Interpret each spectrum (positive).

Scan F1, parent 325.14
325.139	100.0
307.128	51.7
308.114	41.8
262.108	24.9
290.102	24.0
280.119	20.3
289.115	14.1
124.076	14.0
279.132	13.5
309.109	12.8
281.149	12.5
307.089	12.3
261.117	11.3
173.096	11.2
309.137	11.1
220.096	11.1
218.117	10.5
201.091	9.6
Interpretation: Low-mass fragments fit 124.076 C7H10NO+. No confident formula. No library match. RT = 2.3 min

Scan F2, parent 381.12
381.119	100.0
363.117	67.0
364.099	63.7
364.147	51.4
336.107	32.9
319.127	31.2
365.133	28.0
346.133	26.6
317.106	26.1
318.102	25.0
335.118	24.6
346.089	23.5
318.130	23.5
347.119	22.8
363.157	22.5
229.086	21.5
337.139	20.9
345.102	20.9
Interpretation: No confident formula. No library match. RT = 2.4 min

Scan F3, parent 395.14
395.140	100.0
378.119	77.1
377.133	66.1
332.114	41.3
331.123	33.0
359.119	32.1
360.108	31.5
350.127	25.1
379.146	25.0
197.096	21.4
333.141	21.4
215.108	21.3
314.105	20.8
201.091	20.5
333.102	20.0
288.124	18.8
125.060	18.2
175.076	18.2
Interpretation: Probably not a sample metabolite as such: calcium adduct ion, CaC13H29N3O6S+. RT = 2.3 min

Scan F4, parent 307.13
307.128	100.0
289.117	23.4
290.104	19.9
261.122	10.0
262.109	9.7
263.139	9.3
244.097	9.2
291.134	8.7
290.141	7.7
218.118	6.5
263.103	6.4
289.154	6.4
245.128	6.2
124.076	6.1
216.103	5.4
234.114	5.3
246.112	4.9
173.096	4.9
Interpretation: Probably not a sample metabolite as such: calcium adduct ion, CaC12H24N2O3Na+. RT = 2.3 min

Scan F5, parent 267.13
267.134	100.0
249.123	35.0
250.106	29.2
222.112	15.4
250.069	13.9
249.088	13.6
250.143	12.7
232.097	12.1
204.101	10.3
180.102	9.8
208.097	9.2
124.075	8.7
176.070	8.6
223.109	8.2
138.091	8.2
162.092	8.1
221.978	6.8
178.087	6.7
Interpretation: Probably not a sample metabolite as such: calcium adduct ion, CaC10H27O3S+. RT = 2.2 min

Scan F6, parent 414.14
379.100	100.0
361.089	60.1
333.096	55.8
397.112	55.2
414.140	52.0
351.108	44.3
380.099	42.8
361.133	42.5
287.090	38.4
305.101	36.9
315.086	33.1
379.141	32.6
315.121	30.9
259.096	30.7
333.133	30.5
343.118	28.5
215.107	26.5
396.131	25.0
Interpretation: No confident formula. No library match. RT = 2.3 min

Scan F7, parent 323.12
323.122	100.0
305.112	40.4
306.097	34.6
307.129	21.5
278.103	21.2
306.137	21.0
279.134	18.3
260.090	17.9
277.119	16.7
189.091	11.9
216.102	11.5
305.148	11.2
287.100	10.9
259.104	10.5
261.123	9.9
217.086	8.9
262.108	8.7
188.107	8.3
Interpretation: No confident formula. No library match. RT = 2.2 min

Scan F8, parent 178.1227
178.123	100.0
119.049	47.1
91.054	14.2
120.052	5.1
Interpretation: Low-mass fragments fit 91.054 C7H7+. Often a marker: 91.054 (benzyl or tropylium); isomers are possible. No confident formula. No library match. RT = 2.3 min

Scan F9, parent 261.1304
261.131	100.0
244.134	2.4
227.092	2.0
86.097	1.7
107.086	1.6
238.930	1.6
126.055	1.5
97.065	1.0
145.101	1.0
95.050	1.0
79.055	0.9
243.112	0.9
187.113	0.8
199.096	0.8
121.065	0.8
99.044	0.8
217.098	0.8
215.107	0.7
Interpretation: Low-mass fragments fit 145.101 C11H13+, 121.065 C8H9O+, 107.086 C8H11+, 97.065 C6H9O+, 95.050 C6H7O+, 79.055 C6H7+. No confident formula. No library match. RT = 2.4 min

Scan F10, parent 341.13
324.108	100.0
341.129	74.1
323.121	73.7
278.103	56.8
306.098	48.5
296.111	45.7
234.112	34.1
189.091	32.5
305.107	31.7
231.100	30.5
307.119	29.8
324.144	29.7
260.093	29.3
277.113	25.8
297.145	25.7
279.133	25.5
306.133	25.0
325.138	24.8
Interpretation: Likely metal adduct ion. RT = 2.3 min

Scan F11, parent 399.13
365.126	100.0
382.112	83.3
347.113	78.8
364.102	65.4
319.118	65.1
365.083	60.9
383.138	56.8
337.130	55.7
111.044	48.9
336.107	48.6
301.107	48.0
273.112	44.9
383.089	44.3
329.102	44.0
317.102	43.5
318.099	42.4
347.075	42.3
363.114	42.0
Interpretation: Likely metal adduct ion. RT = 2.3 min

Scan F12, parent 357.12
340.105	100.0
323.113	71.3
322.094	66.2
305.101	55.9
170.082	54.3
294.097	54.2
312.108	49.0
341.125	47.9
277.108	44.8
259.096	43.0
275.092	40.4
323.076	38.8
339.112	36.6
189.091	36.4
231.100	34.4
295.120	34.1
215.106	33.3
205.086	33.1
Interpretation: Probably not a sample metabolite as such: calcium adduct ion, CaC13H23N3O6+. RT = 2.2 min

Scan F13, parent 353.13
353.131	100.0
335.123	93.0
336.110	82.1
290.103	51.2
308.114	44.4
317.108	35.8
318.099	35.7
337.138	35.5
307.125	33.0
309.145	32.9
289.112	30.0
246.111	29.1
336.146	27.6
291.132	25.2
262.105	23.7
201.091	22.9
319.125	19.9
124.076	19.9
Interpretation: No confident formula. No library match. RT = 2.3 min

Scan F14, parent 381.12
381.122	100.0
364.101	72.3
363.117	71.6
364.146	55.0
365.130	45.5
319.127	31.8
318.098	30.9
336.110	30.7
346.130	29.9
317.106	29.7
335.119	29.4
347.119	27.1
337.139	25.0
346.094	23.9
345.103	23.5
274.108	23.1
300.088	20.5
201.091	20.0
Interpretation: No confident formula. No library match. RT = 2.2 min

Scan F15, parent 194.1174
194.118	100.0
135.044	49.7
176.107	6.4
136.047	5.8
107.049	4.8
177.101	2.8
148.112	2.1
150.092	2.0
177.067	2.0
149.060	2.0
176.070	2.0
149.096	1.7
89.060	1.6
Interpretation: Low-mass fragments fit 107.049 C7H7O+. No confident formula. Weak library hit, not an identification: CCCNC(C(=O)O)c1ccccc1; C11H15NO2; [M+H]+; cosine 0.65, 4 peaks. RT = 2.2 min

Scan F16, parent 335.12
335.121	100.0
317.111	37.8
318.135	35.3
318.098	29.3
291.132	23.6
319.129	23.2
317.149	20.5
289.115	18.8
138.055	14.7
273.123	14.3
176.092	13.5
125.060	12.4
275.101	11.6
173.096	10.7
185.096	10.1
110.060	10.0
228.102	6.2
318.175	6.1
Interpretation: Low-mass fragments fit 138.055 C7H8NO2+, 125.060 C7H9O2+, 110.060 C6H8NO+. No confident formula. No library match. RT = 2.3 min

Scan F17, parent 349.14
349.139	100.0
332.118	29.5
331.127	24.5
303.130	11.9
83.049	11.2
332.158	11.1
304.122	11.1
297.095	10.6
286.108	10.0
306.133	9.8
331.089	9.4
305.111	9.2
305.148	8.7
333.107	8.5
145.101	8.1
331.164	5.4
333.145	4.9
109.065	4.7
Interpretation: Low-mass fragments fit 145.101 C11H13+, 109.065 C7H9O+, 83.049 C5H7O+. No confident formula. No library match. RT = 2.3 min

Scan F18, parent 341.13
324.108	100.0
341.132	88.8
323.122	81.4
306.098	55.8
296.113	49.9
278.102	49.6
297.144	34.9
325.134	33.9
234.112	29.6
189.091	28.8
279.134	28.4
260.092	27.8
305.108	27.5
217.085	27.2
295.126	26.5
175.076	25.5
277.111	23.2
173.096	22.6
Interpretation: Likely metal adduct ion. RT = 2.2 min

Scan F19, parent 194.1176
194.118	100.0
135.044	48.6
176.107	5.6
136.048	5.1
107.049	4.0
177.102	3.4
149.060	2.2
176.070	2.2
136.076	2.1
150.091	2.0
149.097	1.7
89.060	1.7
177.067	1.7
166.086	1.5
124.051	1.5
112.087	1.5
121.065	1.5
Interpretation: No confident formula. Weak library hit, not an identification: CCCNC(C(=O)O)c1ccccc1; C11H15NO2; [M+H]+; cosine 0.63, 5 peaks. RT = 2.3 min

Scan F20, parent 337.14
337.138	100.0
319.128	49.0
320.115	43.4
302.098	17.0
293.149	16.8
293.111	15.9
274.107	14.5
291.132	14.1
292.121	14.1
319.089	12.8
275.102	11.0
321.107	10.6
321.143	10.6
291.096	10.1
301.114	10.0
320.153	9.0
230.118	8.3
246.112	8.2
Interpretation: No confident formula. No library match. RT = 2.2 min

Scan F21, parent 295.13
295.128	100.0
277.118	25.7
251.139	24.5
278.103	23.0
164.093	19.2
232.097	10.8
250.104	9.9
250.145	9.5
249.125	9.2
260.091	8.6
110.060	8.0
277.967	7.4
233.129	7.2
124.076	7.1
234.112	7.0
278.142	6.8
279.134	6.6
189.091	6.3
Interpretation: Probably not a sample metabolite as such: calcium adduct ion, CaC11H24N2O3Na+. RT = 2.3 min

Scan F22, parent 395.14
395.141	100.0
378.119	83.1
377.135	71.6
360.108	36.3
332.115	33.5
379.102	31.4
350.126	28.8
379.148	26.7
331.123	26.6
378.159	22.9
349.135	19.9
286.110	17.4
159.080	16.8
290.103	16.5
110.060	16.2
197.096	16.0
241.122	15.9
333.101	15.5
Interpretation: Probably not a sample metabolite as such: calcium adduct ion, CaC13H29N3O6S+. A better scan would help confirm this. RT = 2.2 min

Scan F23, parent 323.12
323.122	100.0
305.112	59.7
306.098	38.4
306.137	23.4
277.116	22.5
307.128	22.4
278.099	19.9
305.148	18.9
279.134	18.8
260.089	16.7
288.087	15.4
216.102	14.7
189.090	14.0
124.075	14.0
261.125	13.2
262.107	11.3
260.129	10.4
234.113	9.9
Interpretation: No confident formula. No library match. RT = 2.3 min

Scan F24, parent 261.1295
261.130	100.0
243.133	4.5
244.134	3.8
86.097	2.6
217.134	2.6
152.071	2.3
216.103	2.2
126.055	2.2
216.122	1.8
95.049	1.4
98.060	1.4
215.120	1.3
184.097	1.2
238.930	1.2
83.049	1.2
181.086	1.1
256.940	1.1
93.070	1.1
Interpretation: Low-mass fragments fit 95.049 C6H7O+, 93.070 C7H9+, 83.049 C5H7O+. No confident formula. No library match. RT = 2.2 min

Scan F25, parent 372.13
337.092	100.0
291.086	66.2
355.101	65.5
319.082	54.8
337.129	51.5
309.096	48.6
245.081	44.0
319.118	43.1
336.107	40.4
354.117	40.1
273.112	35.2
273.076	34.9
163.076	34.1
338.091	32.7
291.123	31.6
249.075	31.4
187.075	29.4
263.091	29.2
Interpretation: No confident formula. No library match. RT = 2.2 min

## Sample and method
Source given for the study: environmental samples
Acquired on: Q Exactive
Preparation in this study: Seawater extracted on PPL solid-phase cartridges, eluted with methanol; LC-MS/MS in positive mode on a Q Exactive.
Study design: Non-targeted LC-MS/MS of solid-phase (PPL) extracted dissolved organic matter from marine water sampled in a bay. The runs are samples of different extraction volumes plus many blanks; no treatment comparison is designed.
Material: seawater dissolved organic matter
Extract: PPL solid-phase extraction
Method: positive mode
Data set: Marine DOM Hawaii K-Bay Survey
Repository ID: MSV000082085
